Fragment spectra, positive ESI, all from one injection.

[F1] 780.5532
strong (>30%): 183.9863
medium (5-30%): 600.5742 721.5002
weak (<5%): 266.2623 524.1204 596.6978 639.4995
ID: Best ion formula, uncertain: C44H79NO8P+. Elutes at 2939 s.

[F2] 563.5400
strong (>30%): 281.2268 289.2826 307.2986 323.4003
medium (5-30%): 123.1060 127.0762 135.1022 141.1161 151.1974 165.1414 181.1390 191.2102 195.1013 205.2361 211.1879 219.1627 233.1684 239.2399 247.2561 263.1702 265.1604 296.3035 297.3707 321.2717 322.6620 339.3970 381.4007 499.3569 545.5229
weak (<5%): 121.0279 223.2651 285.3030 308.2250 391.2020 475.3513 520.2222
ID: Main product ions: 339.3970 C24H51+, 307.2986 C21H39O+, 135.1022 C6H15O3+, 127.0762 C7H11O2+. Best ion formula, uncertain: C37H71O3+. Elutes at 2879 s.

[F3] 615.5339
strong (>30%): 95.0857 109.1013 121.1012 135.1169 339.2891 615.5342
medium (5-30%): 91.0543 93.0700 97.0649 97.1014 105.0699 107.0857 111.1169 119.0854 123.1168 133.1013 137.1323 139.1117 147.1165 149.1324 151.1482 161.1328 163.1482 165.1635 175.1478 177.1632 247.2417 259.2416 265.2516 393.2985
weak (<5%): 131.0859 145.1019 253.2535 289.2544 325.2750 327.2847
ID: Fragment formulas: 339.2891 C21H39O3+, 109.1013 C8H13+, 95.0857 C7H11+. C40H71O4+; most likely C40H72O5 as [M+H-H2O]+. No structure assigned. (p = 0.86). Elutes at 2749 s.

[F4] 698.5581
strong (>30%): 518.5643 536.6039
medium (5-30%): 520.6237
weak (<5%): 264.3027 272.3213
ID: C40H76NO8+; most likely C40H75NO8 as [M+H]+. No structure assigned. A better scan would help confirm this. (p = 0.74). Elutes at 2923 s.

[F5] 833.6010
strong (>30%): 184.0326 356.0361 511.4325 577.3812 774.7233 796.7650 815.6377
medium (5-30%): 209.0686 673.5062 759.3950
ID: Best ion formula, uncertain: C44H86N2O10P+. This ion alone may not settle the call. Elutes at 2820 s.

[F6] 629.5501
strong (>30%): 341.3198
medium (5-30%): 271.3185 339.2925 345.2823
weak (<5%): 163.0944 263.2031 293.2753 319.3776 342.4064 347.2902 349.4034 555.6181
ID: Best ion formula, uncertain: C41H73O4+. (p = 0.72). Elutes at 2984 s.

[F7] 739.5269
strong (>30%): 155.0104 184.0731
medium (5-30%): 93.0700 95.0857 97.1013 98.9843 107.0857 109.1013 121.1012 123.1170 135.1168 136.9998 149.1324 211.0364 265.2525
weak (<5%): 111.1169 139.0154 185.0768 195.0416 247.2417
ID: Candidate ion formulas, none certain: C42H76O8P+ (score 0.66, explains 98%). Top candidate: [M+H]+ of C42H75O8P. Under C42H76O8P+: peaks explained: 211.0364 C6H12O6P+, 155.0104 C3H8O5P+, 98.9843 H4O4P+. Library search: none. Elutes at 2772 s.

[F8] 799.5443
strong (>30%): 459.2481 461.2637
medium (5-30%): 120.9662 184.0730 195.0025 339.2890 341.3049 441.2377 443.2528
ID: Main product ions: 461.2637 C21H43NaO7P+, 459.2481 C21H41NaO7P+, 441.2377 C21H39NaO6P+, 341.3049 C21H41O3+, 339.2890 C21H39O3+, 195.0025 C3H9NaO6P+. Best ion formula, uncertain: C42H81NaO10P+. Elutes at 2951 s.

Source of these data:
Organism: Homo sapiens
MS platform: LTQ Orbitrap Velos
Preparation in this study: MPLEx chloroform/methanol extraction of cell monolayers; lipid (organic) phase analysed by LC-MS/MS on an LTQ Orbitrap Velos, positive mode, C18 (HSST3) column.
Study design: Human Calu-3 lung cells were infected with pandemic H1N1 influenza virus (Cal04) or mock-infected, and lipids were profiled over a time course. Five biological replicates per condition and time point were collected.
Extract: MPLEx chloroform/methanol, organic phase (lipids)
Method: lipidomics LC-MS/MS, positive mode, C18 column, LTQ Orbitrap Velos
Material: cultured lung cells, lipid extract
Time: 36 h
Strain: Calu-3
Treatment: mock infection
Title: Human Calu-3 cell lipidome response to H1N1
